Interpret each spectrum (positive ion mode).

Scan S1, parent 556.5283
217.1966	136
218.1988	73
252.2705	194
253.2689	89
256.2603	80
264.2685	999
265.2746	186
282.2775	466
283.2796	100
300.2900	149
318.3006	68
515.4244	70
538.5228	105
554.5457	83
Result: Likely the lipid Cer 34:0;O3 (C34H69NO4, [M+H]+). This scan alone may not settle the call. Retention time: 630 s.
Assigned peaks: 318.3006 = C18H40NO3+ | 300.2900 = C18H38NO2+ | 282.2775 = C18H36NO+ | 264.2685 = C18H34N+

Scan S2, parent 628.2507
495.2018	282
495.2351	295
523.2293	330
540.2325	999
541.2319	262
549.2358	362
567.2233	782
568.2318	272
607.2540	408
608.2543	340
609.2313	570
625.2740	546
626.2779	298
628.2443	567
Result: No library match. No formula scored well. Losses from the precursor: C2H4O2 to 568.2318. Retention time: 440 s.

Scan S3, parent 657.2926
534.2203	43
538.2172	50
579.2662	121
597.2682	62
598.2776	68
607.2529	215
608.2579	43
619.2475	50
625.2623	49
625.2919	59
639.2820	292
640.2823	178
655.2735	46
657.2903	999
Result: C36H41N4O8+; most likely C36H40N4O8 as [M+H]+. No structure assigned. Retention time: 458 s.

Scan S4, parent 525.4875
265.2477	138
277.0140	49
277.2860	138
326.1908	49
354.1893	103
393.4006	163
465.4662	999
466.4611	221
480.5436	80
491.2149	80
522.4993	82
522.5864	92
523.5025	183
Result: Best ion formula, uncertain: C33H65O4+. Class: Fatty Acyls. Retention time: 674 s.
Assigned peaks: 465.4662 = C31H61O2+ (C2H4O2 lost)

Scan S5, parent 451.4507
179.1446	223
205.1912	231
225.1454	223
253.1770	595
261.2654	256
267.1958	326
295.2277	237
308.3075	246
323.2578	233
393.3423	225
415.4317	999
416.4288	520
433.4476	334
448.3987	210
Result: Best ion formula, uncertain: C30H59O2+. Some main peaks are unassigned, so the spectrum may be mixed. Retention time: 583 s.

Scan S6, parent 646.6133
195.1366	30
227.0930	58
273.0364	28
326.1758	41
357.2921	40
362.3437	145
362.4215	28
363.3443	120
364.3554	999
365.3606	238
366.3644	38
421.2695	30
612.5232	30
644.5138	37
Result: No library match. Candidate ion formulas, none certain: C42H80NO3+ (score 0.38, explains 35%). Retention time: 588 s.

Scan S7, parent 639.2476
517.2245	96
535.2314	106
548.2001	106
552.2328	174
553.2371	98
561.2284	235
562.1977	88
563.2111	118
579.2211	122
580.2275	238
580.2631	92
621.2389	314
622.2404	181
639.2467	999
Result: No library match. No formula scored well. Losses from the precursor: H2O to 621.2389. Retention time: 475 s.

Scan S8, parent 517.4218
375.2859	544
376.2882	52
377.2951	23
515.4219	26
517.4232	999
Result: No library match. No formula scored well. Retention time: 557 s.

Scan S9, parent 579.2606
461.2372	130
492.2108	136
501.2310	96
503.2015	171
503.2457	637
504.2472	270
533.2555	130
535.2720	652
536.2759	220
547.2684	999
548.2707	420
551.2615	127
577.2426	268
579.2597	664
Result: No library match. No formula scored well. Losses from the precursor: CO2 to 535.2720, CH2O2 to 533.2555. Retention time: 560 s.

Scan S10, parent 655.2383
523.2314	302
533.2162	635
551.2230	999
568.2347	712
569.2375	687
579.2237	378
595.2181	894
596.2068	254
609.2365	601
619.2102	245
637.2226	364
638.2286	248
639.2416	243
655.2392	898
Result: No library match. No formula scored well. Losses from the precursor: C2H4O2 to 595.2181, C3H2O3 to 569.2375. Retention time: 392 s.

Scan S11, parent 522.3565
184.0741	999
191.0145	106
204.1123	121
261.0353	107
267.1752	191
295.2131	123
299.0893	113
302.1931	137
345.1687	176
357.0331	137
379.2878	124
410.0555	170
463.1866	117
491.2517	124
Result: Ion formula C26H53NO7P+; adduct and structure open. This scan alone may not settle the call. Retention time: 397 s.

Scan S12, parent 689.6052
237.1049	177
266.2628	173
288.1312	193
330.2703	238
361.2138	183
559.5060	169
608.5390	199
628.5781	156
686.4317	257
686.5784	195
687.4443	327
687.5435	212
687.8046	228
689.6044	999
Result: Best ion formula, uncertain: C42H82NaO5+. This ion alone may not settle the call. Retention time: 704 s.

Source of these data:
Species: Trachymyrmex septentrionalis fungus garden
Instrument: maXis
Study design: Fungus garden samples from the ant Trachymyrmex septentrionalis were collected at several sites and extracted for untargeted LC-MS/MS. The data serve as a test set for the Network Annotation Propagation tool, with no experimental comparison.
Sample metadata: method: C18 reversed phase, ESI, maXis Q-TOF; material: fungus garden; extract: dichloromethane/methanol
Title: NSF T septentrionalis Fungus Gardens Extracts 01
